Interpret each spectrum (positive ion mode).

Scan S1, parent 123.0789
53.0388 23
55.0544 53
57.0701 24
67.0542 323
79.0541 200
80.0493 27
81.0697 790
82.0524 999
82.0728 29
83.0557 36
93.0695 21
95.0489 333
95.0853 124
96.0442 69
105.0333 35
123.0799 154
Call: Ion formula C8H11O+; adduct and structure open. (p = 0.92). Observed at 5 s.
Peak assignments: 55.0544 C4H7+ loss of C4H4O | 67.0542 C5H7+ loss of C3H4O | 79.0541 C6H7+ loss of C2H4O | 81.0697 C6H9+ loss of C2H2O | 95.0489 C6H7O+ loss of C2H4 | 95.0853 C7H11+ loss of CO | 123.0799 C8H11O+ (precursor)

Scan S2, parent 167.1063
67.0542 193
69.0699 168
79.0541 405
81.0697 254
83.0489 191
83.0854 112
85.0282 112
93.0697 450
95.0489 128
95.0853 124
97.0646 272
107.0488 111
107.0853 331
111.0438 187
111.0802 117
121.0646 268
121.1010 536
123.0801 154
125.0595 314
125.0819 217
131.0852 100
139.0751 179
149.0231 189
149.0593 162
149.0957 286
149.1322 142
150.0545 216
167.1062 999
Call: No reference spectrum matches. No formula scored well. Losses from the precursor: H2O to 149.0957, C3H6 to 125.0595, CH2O2 to 121.1010, C2H4O2 to 107.0853. Low-mass fragments fit 149.0957 C10H13O+, 139.0751 C8H11O2+, 125.0595 C7H9O2+, 123.0801 C8H11O+, 121.1010 C9H13+, 121.0646 C8H9O+, 111.0802 C7H11O+, 111.0438 C6H7O2+, 107.0853 C8H11+, 107.0488 C7H7O+, 97.0646 C6H9O+, 95.0853 C7H11+, 95.0489 C6H7O+, 93.0697 C7H9+, 85.0282 C4H5O2+, 83.0854 C6H11+, 83.0489 C5H7O+, 81.0697 C6H9+, 79.0541 C6H7+, 69.0699 C5H9+, 67.0542 C5H7+. Observed at 7 s.

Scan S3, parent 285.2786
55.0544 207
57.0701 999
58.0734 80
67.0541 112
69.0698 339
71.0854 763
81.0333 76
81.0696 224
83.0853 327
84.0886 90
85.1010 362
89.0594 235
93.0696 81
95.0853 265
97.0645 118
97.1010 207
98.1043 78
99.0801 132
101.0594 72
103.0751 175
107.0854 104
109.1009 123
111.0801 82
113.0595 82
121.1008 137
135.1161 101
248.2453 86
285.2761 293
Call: Tentatively the lipid FA 16:0 ethyl ester (C18H36O2, [M+H]+). (p = 0.52). Observed at 7 s.
Peak assignments: 55.0544 C4H7+ | 57.0701 C4H9+ | 67.0541 C5H7+ | 69.0698 C5H9+ | 71.0854 C5H11+ | 81.0696 C6H9+ | 83.0853 C6H11+ | 85.1010 C6H13+ | 93.0696 C7H9+ | 95.0853 C7H11+ | 97.0645 C6H9O+ | 97.1010 C7H13+ | 99.0801 C6H11O+ | 101.0594 C5H9O2+ | 103.0751 C5H11O2+ | 107.0854 C8H11+ | 109.1009 C8H13+ | 111.0801 C7H11O+ | 121.1008 C9H13+ | 135.1161 C10H15+ | 285.2761 C18H37O2+ (precursor)

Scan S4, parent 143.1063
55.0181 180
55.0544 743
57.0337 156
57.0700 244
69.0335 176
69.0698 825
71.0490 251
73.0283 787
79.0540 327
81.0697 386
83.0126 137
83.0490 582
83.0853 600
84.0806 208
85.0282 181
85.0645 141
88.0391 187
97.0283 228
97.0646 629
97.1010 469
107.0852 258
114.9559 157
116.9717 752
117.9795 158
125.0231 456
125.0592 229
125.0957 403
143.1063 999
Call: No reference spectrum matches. No formula scored well. Losses from the precursor: H2O to 125.0957, CH2O2 to 97.1010, C2H6O to 97.0646, C2H4O2 to 83.0853. Low-mass fragments fit 125.0957 C8H13O+, 97.1010 C7H13+, 97.0646 C6H9O+, 85.0645 C5H9O+, 85.0282 C4H5O2+, 84.0806 C5H10N+, 83.0853 C6H11+, 83.0490 C5H7O+, 81.0697 C6H9+, 73.0283 C3H5O2+, 71.0490 C4H7O+, 69.0698 C5H9+, 69.0335 C4H5O+, 57.0700 C4H9+, 57.0337 C3H5O+, 55.0544 C4H7+, 55.0181 C3H3O+. Commonly read as 84.0806 (lysine or pipecolate immonium), though other structures fit. Observed at 8 s.

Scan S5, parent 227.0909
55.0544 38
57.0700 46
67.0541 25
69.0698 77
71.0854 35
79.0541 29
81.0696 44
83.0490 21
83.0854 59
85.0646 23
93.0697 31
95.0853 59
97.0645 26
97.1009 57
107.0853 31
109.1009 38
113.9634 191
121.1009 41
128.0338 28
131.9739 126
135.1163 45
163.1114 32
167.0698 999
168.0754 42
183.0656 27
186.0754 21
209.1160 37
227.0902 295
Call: Likely formula C11H14O5 ([M+H]+, ion C11H15O5+). (p = 0.75). Observed at 8 s.
Peak assignments: 57.0700 C4H9+ | 69.0698 C5H9+ | 81.0696 C6H9+ | 83.0854 C6H11+ | 95.0853 C7H11+ | 97.1009 C7H13+ | 121.1009 C9H13+ | 167.0698 C9H11O3+ loss of C2H4O2 | 227.0902 C11H15O5+ (precursor)

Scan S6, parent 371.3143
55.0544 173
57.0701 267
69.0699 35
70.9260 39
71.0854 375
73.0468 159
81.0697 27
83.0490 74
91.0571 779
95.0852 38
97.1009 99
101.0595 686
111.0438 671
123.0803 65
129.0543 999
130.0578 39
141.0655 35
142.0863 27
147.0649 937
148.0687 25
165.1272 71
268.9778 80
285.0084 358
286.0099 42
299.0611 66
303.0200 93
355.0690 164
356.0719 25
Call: Tentatively Di(2-ethylhexyl) adipate, CCCCC(CC)COC(=O)CCCCC(=O)OCC(CC)CCCC (C22H42O4, [M+H]+). Likely class: Fatty Acyls. (p = 0.62). Observed at 9 s.
Peak assignments: 55.0544 C4H7+ | 57.0701 C4H9+ | 71.0854 C5H11+ | 83.0490 C5H7O+ | 97.1009 C7H13+ | 101.0595 C5H9O2+ | 111.0438 C6H7O2+ | 123.0803 C8H11O+ | 129.0543 C6H9O3+ | 147.0649 C6H11O4+ | 165.1272 C11H17O+
Possible structures for C22H42O4 [M+H]+ (probability): Di(2-ethylhexyl) adipate, CCCCC(CC)COC(=O)CCCCC(=O)OCC(CC)CCCC (62%) | Dioctyl adipate, CCCCCCCCOC(=O)CCCCC(=O)OCCCCCCCC (7%) | something else (31%)

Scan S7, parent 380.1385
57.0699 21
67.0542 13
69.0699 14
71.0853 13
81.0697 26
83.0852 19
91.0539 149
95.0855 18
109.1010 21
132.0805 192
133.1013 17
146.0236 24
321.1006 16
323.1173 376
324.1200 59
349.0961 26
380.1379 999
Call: Likely Benzomalvin B, CN1C(=O)c2ccccc2-n2c(nc3ccccc3c2=O)C1=Cc1ccccc1 (C24H17N3O2, [M+H]+). Likely class: Pyrimidodiazepines. (p = 0.88). Observed at 9 s.
Peak assignments: 81.0697 C6H9+ | 91.0539 C7H7+ benzyl/tropylium | 132.0805 C9H10N+ | 321.1006 C22H13N2O+ loss of C2H5NO | 323.1173 C22H15N2O+ loss of C2H3NO | 349.0961 C23H13N2O2+ loss of CH5N | 380.1379 C24H18N3O2+ (precursor)
Possible structures for C24H17N3O2 [M+H]+ (probability): Benzomalvin B, CN1C(=O)c2ccccc2-n2c(nc3ccccc3c2=O)C1=Cc1ccccc1 (88%) | something else (12%)

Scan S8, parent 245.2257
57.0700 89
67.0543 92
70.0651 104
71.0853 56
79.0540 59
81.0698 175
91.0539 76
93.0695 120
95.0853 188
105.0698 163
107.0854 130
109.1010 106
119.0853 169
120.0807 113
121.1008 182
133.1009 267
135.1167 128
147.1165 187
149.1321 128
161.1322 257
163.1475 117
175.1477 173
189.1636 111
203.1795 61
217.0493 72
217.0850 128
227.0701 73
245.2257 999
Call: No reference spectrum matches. No formula scored well. Losses from the precursor: C3H6 to 203.1795, C4H8 to 189.1636. Low-mass fragments fit 163.1475 C12H19+, 161.1322 C12H17+, 149.1321 C11H17+, 147.1165 C11H15+, 135.1167 C10H15+, 133.1009 C10H13+, 121.1008 C9H13+, 119.0853 C9H11+, 109.1010 C8H13+, 107.0854 C8H11+, 105.0698 C8H9+, 95.0853 C7H11+, 93.0695 C7H9+, 91.0539 C7H7+, 81.0698 C6H9+, 79.0540 C6H7+, 71.0853 C5H11+, 67.0543 C5H7+, 57.0700 C4H9+. Commonly read as 91.0539 (benzyl or tropylium), though other structures fit. Observed at 10 s.

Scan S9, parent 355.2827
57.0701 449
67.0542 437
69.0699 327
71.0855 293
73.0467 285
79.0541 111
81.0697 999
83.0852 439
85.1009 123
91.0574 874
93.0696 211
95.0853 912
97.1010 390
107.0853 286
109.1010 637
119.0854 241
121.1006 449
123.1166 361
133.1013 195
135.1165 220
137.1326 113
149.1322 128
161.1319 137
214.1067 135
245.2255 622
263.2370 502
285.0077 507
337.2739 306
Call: Likely formula C21H38O4 ([M+H]+, ion C21H39O4+). Likely class: Glycerolipids. (p = 0.82). Observed at 11 s.
Peak assignments: 57.0701 C4H9+ | 67.0542 C5H7+ | 69.0699 C5H9+ | 71.0855 C5H11+ | 79.0541 C6H7+ | 81.0697 C6H9+ | 83.0852 C6H11+ | 85.1009 C6H13+ | 93.0696 C7H9+ | 95.0853 C7H11+ | 97.1010 C7H13+ | 107.0853 C8H11+ | 109.1010 C8H13+ | 119.0854 C9H11+ | 121.1006 C9H13+ | 123.1166 C9H15+ | 133.1013 C10H13+ | 135.1165 C10H15+ | 137.1326 C10H17+ | 149.1322 C11H17+ | 161.1319 C12H17+ | 245.2255 C18H29+ | 263.2370 C18H31O+ loss of C3H8O3 | 337.2739 C21H37O3+ loss of H2O

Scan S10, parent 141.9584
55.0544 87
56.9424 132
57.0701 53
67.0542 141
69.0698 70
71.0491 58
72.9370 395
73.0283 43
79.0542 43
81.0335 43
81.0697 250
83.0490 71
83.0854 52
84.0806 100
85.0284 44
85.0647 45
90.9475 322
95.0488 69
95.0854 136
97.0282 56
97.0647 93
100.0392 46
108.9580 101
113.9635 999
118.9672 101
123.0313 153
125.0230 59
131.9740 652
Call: Reads as inorganic or metal-containing ion. (p = 0.80). Observed at 12 s.

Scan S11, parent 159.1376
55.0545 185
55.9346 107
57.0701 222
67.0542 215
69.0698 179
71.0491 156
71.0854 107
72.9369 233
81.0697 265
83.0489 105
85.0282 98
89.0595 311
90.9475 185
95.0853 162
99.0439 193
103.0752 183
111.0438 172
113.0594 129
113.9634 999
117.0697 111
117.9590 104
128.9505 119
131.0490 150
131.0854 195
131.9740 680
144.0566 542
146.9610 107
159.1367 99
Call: Likely formula C9H18O2 ([M+H]+, ion C9H19O2+). Much of the strong signal is not assigned to this ion. Observed at 12 s.

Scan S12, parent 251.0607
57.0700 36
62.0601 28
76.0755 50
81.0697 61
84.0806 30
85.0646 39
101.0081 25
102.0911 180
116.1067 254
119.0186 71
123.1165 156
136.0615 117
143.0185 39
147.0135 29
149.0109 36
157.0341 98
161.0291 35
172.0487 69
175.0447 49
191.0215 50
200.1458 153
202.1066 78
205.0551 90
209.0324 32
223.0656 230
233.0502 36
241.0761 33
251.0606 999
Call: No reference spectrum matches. Tentative formulas, best first: C9H16ClN2O2S+ (score 0.11, explains 57%). Losses from the precursor: H2O to 233.0502, CO to 223.0656, CH2O2 to 205.0551, C5H8O4 to 119.0186. Observed at 15 s.

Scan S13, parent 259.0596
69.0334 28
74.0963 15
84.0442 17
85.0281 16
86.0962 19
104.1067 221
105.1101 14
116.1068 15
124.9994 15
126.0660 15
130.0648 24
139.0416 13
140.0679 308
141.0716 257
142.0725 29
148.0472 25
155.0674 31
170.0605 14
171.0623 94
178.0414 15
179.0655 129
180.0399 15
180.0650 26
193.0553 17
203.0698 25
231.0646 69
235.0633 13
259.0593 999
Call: Ion formula C14H11O5+; adduct and structure open. A better scan would help confirm this. Observed at 15 s.

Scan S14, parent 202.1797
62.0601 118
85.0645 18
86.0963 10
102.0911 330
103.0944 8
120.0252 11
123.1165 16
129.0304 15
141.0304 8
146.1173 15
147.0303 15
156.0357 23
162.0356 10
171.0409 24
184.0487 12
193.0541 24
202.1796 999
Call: Likely 4-Hydroxy-1-(2-hydroxyethyl)-2,2,6,6-tetramethylpiperidine, CC1(C)CC(O)CC(C)(C)N1CCO (C11H23NO2, [M+H]+). Likely class: Piperidines. (p = 0.76). Observed at 16 s.
Peak assignments: 62.0601 C2H8NO+ | 85.0645 C5H9O+ | 102.0911 C5H12NO+ | 123.1165 C9H15+ loss of C2H9NO2 | 146.1173 C7H16NO2+ loss of C4H8 | 202.1796 C11H24NO2+ (precursor)
Possible structures for C11H23NO2 [M+H]+ (probability): 4-Hydroxy-1-(2-hydroxyethyl)-2,2,6,6-tetramethylpiperidine, CC1(C)CC(O)CC(C)(C)N1CCO (76%) | 1-(2-hydroxyethyl)-2,2,5,6-tetramethylpiperidin-4-ol, CC1C(O)CC(C)(C)N(CCO)C1C (4%) | 1-(2-hydroxyethyl)-2,2,5,5-tetramethylpiperidin-4-ol, CC1(C)CN(CCO)C(C)(C)CC1O (4%) | something else (16%)

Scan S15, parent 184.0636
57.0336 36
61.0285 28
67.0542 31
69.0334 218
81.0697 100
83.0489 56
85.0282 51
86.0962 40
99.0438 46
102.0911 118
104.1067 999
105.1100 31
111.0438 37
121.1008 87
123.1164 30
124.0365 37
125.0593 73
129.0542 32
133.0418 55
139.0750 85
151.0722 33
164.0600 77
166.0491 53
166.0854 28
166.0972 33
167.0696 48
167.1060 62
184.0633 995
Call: Tentatively choline sulfate, C[N+](C)(C)CCOS(=O)(=O)[O-] (C5H13NO4S, [M+H]+). Likely class: Organic sulfuric acids and derivatives. A better scan would help confirm this. (p = 0.66). Observed at 16 s.
Peak assignments: 69.0334 C4H5O+ | 83.0489 C5H7O+ | 85.0282 C4H5O2+ loss of CH9NO2S | 86.0962 C5H12N+ loss of H2O4S | 99.0438 C5H7O2+ loss of H7NO2S | 102.0911 C5H12NO+ loss of H2O3S | 104.1067 C5H14NO+ loss of SO3 | 184.0633 C5H14NO4S+ (precursor)
Possible structures for C5H13NO4S [M+H]+ (probability): choline sulfate, C[N+](C)(C)CCOS(=O)(=O)[O-] (66%) | something else (34%)

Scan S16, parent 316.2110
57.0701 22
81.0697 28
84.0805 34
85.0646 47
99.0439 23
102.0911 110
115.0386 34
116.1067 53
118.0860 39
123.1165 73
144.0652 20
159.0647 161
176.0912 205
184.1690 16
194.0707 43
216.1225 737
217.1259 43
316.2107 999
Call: Tentatively COC(=O)CCC(=O)OCCN1C(C)(C)CC(O)CC1(C)C (C16H29NO5, [M+H]+). (p = 0.64). Observed at 17 s.
Peak assignments: 84.0805 C5H10N+ | 85.0646 C5H9O+ | 102.0911 C5H12NO+ | 115.0386 C5H7O3+ | 116.1067 C6H14NO+ | 118.0860 C5H12NO2+ | 123.1165 C9H15+ | 159.0647 C7H11O4+ | 176.0912 C7H14NO4+ | 216.1225 C10H18NO4+ | 316.2107 C16H30NO5+ (precursor)
Possible structures for C16H29NO5 [M+H]+ (probability): COC(=O)CCC(=O)OCCN1C(C)(C)CC(O)CC1(C)C (64%) | C=C(CC(=O)OC)OOCCN1C(C)(C)CC(O)CC1(C)C (6%) | COC(=O)CCC(=O)OCCN1C(C)(C)CCC(O)C1(C)C (3%) | something else (27%)

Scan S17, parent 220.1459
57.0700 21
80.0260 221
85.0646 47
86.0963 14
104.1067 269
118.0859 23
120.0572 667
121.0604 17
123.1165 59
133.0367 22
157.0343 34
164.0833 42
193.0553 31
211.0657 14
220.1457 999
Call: Likely formula C11H22ClNO ([M+H]+, ion C11H23ClNO+). (p = 0.75). Observed at 17 s.
Peak assignments: 80.0260 C2H7ClN+ | 85.0646 C5H9O+ | 104.1067 C5H14NO+ | 120.0572 C5H11ClN+ | 123.1165 C9H15+ loss of C2H8ClNO | 164.0833 C7H15ClNO+ loss of C4H8 | 220.1457 C11H23ClNO+ (precursor)
Possible structures for C11H22ClNO [M+H]+ (probability): CC1(C)CC(O)CC(C)(C)N1CCCl (in silico) (16%) | something else (84%)

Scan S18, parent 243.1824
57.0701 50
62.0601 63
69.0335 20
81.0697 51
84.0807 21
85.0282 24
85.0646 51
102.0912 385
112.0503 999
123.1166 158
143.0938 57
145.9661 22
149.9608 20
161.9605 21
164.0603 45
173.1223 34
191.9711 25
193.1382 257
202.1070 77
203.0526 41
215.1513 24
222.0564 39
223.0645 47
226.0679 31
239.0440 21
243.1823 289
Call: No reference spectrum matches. No formula scored well. Low-mass fragments fit 123.1166 C9H15+, 112.0503 C4H6N3O+, 102.0912 C5H12NO+, 81.0697 C6H9+, 62.0601 C2H8NO+. Observed at 17 s.

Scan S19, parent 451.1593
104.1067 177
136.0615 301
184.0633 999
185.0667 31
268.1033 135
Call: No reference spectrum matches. No formula scored well. Low-mass fragments fit 136.0615 C5H6N5+, 104.1067 C5H14NO+. Commonly read as 136.0615 (protonated adenine), 104.1067 (choline), though other structures fit. Observed at 18 s.

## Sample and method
Organism or sample type: Alternaria
Mass spectrometer: Q Exactive
Study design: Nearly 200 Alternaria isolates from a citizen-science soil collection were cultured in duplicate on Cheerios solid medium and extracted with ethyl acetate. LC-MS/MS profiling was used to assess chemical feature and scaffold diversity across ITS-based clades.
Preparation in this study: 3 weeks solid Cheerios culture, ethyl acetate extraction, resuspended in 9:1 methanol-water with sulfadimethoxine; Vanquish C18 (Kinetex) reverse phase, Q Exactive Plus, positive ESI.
Time: 3 weeks
Extract: ethyl acetate
Method: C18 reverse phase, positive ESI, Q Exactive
Material: fungal culture extract
Data set: Chemical and Genetic Fungal Diversity
Repository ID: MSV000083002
